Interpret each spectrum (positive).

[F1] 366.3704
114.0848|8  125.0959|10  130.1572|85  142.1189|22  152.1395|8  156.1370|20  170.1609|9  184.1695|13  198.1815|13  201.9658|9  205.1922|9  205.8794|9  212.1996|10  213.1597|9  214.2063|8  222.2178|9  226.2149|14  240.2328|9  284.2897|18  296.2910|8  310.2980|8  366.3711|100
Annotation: Ion C24H48NO+, likely [M+H]+ of C24H47NO; structure open. RT = 9.7 min

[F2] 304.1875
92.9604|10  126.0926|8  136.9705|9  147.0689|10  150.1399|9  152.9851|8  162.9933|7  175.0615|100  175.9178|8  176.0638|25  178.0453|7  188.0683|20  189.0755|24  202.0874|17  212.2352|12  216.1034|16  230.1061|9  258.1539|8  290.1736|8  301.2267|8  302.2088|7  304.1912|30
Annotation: Best ion formula, uncertain: C18H26NO3+. This scan alone may not settle the call. RT = 9.8 min

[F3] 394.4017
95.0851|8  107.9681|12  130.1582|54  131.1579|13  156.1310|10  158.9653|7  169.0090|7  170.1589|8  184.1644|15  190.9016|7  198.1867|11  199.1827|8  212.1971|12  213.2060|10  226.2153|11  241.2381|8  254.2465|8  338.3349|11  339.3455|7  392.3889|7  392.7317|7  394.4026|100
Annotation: Best ion formula, uncertain: C26H52NO+. RT = 10.4 min

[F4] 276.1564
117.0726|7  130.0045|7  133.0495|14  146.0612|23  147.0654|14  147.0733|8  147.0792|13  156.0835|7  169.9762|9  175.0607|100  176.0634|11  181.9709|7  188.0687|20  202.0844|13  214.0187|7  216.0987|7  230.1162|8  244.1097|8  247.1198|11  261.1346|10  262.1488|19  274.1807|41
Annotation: Best ion formula, uncertain: C16H22NO3+. This scan alone may not settle the call. Much of the strong signal is not assigned to this ion. RT = 10.5 min

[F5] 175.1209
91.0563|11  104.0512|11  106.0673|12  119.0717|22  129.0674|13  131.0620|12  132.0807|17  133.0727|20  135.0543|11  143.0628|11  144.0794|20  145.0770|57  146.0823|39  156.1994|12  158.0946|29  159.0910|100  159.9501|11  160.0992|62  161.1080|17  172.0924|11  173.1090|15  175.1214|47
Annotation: Best ion formula, uncertain: C11H15N2+. This scan alone may not settle the call. RT = 10.7 min.
Peak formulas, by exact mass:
  175.1214: C11H15N2+ precursor
  161.1080: C10H13N2+
  160.0992: C10H12N2+•
  159.0910: C10H11N2+
  145.0770: C9H9N2+
  132.0807: C9H10N+

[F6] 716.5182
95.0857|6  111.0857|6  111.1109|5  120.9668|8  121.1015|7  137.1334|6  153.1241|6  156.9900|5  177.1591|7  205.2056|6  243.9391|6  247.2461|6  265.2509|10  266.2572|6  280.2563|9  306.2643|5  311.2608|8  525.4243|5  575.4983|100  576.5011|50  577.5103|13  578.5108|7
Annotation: Ion formula C39H75NO8P+; adduct and structure open. RT = 10.8 min

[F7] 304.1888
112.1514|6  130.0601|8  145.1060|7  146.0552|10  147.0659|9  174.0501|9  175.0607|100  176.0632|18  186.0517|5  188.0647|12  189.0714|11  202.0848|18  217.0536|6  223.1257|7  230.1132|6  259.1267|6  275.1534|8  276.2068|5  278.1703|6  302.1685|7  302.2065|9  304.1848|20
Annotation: Best ion formula, uncertain: C18H26NO3+. Much of the strong signal is not assigned to this ion. RT = 10.9 min

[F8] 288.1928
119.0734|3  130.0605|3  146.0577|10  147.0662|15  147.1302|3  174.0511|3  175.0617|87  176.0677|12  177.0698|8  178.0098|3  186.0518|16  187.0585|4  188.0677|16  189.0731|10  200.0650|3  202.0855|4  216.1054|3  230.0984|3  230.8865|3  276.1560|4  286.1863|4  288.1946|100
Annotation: Ion formula C18H26NO2+; adduct and structure open. This scan alone may not settle the call. RT = 11.4 min

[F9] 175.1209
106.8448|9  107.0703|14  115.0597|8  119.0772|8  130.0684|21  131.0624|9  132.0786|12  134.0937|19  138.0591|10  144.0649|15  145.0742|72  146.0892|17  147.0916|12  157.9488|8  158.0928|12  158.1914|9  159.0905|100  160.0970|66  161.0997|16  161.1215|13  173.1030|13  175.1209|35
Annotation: Best ion formula, uncertain: C11H15N2+. This scan alone may not settle the call. Much of the strong signal is not assigned to this ion. RT = 11.6 min

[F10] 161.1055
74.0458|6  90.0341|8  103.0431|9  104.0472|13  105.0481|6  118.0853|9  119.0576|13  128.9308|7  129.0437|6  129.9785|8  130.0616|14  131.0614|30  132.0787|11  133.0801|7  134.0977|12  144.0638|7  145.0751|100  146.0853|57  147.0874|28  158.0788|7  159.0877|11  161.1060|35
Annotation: Best ion formula, uncertain: C10H13N2+. This scan alone may not settle the call. RT = 11.9 min

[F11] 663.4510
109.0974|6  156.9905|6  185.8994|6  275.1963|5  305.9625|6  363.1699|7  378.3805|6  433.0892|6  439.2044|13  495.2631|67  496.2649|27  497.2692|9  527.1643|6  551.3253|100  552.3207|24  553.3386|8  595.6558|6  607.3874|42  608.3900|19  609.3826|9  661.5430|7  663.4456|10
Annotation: Ion formula C42H64O4P+; adduct and structure open. This scan alone may not settle the call. RT = 11.9 min

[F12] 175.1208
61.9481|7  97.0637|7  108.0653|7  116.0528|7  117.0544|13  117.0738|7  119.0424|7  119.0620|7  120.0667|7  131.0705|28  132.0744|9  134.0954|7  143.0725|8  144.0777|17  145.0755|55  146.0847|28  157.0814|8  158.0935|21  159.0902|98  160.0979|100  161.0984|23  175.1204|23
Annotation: Ion C11H15N2+, likely [M+H]+ of C11H14N2; structure open. RT = 12.3 min

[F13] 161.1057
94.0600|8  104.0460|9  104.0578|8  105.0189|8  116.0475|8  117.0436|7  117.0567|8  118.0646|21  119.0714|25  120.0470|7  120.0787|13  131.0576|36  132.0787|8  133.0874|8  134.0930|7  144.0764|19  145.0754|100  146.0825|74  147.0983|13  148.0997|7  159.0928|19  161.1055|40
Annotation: Best ion formula, uncertain: C10H13N2+. This scan alone may not settle the call. RT = 12.4 min

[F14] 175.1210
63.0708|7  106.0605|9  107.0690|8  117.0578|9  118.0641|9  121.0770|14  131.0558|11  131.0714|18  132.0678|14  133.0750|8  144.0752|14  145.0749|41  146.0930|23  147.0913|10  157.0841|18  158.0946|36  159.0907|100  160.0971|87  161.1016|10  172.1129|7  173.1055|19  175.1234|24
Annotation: Best ion formula, uncertain: C11H15N2+. This scan alone may not settle the call. RT = 12.8 min

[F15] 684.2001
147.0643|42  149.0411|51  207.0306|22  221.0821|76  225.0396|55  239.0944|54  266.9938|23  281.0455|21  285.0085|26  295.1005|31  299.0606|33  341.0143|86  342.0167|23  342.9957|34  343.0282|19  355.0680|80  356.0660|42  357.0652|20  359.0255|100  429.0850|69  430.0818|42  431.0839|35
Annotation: Reads as siloxane background ion. RT = 12.9 min

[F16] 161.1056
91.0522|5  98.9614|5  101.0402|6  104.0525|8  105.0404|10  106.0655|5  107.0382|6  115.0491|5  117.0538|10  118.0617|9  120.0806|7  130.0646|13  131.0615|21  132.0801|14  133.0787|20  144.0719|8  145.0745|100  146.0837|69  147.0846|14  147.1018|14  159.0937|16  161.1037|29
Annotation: Best ion formula, uncertain: C10H13N2+. This scan alone may not settle the call. Much of the strong signal is not assigned to this ion. RT = 13.0 min

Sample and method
Source given for the study: Bacteria
Instrument: maXis
Study design: Bacterial isolates from cystic fibrosis sputum were grown on artificial sputum medium or ISP2 medium and profiled by LC-MS/MS. The design allows comparing the same kind of isolates across the two media.
Material: bacterial culture
Medium: ISP2
Health: cystic fibrosis
Method: maXis LC-MS/MS
Project: CF sputum bacterial isolates
Repository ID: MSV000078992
